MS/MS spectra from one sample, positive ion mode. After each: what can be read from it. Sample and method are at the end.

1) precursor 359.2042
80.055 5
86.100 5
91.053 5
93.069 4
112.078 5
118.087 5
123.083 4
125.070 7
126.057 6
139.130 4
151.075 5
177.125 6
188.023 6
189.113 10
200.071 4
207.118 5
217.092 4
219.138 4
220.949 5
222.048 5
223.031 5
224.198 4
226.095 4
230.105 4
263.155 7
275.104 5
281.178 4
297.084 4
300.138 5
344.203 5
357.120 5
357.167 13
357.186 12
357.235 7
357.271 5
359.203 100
Tentative composition C22H31O2S+. A better scan would help confirm this. Retention 2.9 min.

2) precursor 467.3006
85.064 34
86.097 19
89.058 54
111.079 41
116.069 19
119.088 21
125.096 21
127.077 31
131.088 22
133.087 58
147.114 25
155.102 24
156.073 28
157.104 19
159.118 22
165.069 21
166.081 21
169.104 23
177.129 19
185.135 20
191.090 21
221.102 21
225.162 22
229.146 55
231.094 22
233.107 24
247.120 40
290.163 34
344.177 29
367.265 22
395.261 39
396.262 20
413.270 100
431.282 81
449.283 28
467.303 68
Losses from the precursor: 3 H2O to 413.270. Small ions: 133.087 C6H13O3+. Retention 2.9 min.

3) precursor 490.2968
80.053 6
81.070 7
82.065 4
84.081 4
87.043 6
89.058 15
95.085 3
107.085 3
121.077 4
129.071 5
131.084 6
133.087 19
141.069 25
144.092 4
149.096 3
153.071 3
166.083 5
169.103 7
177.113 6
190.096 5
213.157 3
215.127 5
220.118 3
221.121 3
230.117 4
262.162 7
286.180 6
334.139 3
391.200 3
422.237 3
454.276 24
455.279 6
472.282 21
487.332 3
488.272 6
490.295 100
Losses from the precursor: 2 H2O to 454.276. Small ions: 141.069 C11H9+, 107.085 C8H11+, 95.085 C7H11+, 87.043 C4H7O2+, 84.081 C5H10N+, 82.065 C5H8N+, 81.070 C6H9+. Retention 2.9 min.

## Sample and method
Source: Homo sapiens
MS platform: maXis
Material: feces (swab extract)
Extract: 90% ethanol
Project: AMG 500 09202016
